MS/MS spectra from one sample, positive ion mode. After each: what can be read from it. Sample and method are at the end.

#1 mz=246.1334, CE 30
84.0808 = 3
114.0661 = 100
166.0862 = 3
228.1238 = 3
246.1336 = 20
Ion formula probably C11H20NO5+. The call may need more than this one scan.

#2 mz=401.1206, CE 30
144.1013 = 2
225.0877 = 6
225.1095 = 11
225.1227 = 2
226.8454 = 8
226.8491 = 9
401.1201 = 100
Composition C16H26KO9+; not identified further. Another ion of the same compound would help confirm this.

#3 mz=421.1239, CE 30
226.8458 = 2
226.8494 = 3
226.8533 = 2
227.0814 = 15 <C13H11N2O2+>
245.0920 = 100 <C13H13N2O3+>
421.1241 = 43 <C19H21N2O9+ (precursor)>
Ion formula probably C19H21N2O9+. (p = 0.66).
